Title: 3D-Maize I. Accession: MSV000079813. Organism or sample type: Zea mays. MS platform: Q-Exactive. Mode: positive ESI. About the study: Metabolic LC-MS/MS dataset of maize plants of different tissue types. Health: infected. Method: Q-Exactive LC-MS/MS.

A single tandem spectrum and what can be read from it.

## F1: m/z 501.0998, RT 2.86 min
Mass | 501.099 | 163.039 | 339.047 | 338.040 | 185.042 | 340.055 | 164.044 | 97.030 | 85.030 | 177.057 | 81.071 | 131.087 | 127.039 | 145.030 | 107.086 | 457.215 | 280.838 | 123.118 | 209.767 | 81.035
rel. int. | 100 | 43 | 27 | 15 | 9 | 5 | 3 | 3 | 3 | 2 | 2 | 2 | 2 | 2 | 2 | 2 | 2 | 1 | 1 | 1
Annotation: Composition C22H22NaO12+; not identified further. A better scan would help confirm this. (p = 0.93).
Peak assignments: 81.071 = C6H9+; 85.030 = C4H5O2+; 127.039 = C6H7O3+; 163.039 = C9H7O3+; 185.042 = C6H10NaO5+; 338.040 = C16H11NaO7+•; 339.047 = C16H12NaO7+ loss of C6H10O5; 340.055 = C16H13NaO7+•; 501.099 = C22H22NaO12+ (precursor)
Candidates for C22H22O12 [M+Na]+, with the chance of each: Neochilenin, COc1c(-c2ccc(OC3OC(CO)C(O)C(O)C3O)c(O)c2)oc2cc(O)cc(O)c2c1=O 0.20; COc1cc(-c2oc3cc(O)cc(OC4OC(CO)C(O)C(O)C4O)c3c(=O)c2O)ccc1O 0.08; COc1c(-c2ccc(O)c(O)c2)oc2cc(O)cc(OC3OC(CO)C(O)C(O)C3O)c2c1=O 0.08; Ophioglonol 4'-O-glucopyranoside, O=c1c(CO)c(-c2ccc(OC3OC(CO)C(O)C(O)C3O)c(O)c2)oc2cc(O)cc(O)c12 0.04; other 0.60
